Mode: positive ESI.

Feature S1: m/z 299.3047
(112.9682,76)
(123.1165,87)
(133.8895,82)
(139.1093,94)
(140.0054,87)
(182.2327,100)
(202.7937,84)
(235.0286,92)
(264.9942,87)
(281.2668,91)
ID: Ion formula probably C18H39N2O+. This ion alone may not settle the call. Eluted at 1238 s.

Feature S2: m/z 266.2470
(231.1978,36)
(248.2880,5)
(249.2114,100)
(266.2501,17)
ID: The ion is C17H32NO+. This scan alone may not settle the call. Some main peaks are unassigned, so the spectrum may be mixed. Eluted at 1247 s.

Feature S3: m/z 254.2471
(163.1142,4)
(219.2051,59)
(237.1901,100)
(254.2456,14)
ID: Ion formula probably C16H32NO+. This scan alone may not settle the call. Some main peaks are unassigned, so the spectrum may be mixed. Eluted at 1227 s.

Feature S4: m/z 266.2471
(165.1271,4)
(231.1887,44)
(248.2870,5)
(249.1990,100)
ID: Ion formula probably C17H32NO+. Some main peaks are unassigned, so the spectrum may be mixed. Eluted at 1176 s.

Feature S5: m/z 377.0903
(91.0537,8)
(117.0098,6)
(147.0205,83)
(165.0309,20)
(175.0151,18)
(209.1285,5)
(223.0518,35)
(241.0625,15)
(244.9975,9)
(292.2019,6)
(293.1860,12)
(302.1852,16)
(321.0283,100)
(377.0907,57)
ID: Likely metal adduct ion. Eluted at 1245 s.

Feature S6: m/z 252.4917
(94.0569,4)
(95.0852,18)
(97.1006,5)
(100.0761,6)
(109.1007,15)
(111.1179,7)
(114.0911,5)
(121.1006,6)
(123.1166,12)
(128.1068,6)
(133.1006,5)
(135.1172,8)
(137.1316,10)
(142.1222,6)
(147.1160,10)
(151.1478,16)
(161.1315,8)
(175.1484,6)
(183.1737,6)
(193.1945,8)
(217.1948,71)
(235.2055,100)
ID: Unknown. Eluted at 1216 s.

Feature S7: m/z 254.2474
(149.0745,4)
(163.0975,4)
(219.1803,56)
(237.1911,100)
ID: The ion is C16H32NO+. This scan alone may not settle the call. Some main peaks are unassigned, so the spectrum may be mixed. Eluted at 1296 s.

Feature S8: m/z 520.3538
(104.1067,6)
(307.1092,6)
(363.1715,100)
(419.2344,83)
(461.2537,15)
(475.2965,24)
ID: Tentatively bis(2,4-ditert-butylphenyl) ethyl phosphate, CCOP(=O)(Oc1ccc(C(C)(C)C)cc1C(C)(C)C)Oc1ccc(C(C)(C)C)cc1C(C)(C)C (C30H47O4P, [M+NH4]+). Eluted at 1154 s.
Ranked candidates for C30H47O4P [M+NH4]+: bis(2,4-ditert-butylphenyl) ethyl phosphate, CCOP(=O)(Oc1ccc(C(C)(C)C)cc1C(C)(C)C)Oc1ccc(C(C)(C)C)cc1C(C)(C)C (63%); something else (37%)
Assigned peaks: m/z 475.2965 C28H44O4P+ loss of C2H7N; m/z 419.2344 C24H36O4P+ loss of C6H15N; m/z 363.1715 C20H28O4P+ loss of C10H23N; m/z 307.1092 C16H20O4P+

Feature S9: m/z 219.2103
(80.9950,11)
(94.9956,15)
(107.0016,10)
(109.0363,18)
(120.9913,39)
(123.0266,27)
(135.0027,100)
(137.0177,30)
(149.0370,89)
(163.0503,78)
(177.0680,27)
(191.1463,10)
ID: The ion is C16H27+. This scan alone may not settle the call. Some main peaks are unassigned, so the spectrum may be mixed. Eluted at 1235 s.

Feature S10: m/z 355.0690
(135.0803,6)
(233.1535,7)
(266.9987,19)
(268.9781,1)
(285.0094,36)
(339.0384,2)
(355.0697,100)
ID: Likely siloxane background ion. Eluted at 1212 s.

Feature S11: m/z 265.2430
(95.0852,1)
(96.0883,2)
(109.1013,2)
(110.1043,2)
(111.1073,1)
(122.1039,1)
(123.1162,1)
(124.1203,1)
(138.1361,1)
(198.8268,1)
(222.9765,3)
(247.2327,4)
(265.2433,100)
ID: Losses from the precursor: H2O to 247.2327. Eluted at 1273 s.

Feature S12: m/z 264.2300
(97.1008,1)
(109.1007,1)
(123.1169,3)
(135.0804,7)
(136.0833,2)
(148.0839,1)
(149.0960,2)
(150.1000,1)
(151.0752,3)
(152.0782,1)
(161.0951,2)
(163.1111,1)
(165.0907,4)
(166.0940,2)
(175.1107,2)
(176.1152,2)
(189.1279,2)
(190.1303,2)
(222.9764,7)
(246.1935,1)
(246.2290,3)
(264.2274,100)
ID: Small ions: 109.1007 C8H13+, 97.1008 C7H13+. Eluted at 1204 s.

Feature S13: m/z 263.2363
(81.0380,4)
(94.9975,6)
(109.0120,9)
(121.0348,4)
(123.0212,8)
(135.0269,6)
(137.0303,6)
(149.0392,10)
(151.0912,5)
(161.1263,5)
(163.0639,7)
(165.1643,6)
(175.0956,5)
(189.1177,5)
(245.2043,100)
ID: The ion is C18H31O+. This scan alone may not settle the call. Some main peaks are unassigned, so the spectrum may be mixed. Eluted at 1258 s.

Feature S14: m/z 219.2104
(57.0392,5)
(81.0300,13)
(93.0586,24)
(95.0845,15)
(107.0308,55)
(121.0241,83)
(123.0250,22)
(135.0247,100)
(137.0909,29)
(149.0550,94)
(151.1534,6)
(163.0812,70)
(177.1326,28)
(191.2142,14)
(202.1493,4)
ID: The ion is C16H27+. This scan alone may not settle the call. Some main peaks are unassigned, so the spectrum may be mixed. Eluted at 1299 s.

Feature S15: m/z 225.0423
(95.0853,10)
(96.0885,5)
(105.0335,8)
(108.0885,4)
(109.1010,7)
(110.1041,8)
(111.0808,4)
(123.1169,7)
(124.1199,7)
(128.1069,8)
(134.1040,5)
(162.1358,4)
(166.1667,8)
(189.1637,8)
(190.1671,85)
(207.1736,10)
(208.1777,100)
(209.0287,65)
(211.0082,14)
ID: No annotation. Eluted at 1267 s.

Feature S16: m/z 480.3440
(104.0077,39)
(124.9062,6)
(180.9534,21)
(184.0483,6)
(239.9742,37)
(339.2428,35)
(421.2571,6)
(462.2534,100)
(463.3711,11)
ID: The ion is C24H51NO6P+. This scan alone may not settle the call. Eluted at 1257 s.

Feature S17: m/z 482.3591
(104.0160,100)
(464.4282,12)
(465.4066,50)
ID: The ion is C24H53NO6P+. This scan alone may not settle the call. Eluted at 1265 s.

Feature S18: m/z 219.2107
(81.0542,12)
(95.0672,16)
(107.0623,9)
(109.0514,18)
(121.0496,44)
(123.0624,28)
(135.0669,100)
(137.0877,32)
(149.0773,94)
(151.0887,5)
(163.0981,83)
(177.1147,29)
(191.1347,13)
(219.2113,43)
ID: The ion is C16H27+. This scan alone may not settle the call. Some main peaks are unassigned, so the spectrum may be mixed. Eluted at 1169 s.

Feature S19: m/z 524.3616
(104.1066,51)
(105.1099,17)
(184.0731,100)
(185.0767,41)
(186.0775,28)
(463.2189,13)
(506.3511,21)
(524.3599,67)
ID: Ion formula probably C26H53NO7P+. What was isolated is the M+2 isotope of that ion. Eluted at 1208 s.

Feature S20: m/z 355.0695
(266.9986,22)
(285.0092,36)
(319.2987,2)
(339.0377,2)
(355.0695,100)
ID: Likely siloxane background ion. Eluted at 1299 s.

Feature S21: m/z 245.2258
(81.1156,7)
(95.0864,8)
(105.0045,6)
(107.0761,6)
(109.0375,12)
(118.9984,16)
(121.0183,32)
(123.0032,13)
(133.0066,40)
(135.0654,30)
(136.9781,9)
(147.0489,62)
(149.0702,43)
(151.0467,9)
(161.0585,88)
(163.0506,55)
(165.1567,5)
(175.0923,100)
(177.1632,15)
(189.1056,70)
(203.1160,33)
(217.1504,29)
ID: Ion formula probably C18H29+. This ion alone may not settle the call. Some main peaks are unassigned, so the spectrum may be mixed. Eluted at 1276 s.

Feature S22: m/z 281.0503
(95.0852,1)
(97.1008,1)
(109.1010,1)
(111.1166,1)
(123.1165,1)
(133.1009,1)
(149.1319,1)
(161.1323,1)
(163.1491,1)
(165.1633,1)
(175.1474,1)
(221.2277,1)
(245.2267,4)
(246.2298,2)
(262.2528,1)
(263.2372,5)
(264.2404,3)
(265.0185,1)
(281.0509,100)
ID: Not annotated. Eluted at 1213 s.

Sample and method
Organism or sample type: Homo sapiens
MS platform: LTQ Orbitrap Velos
Sample metadata: treatment: mock infection; time: 18 hours; material: Calu-3 2B4 cells; method: lipidomics, positive mode
Dataset: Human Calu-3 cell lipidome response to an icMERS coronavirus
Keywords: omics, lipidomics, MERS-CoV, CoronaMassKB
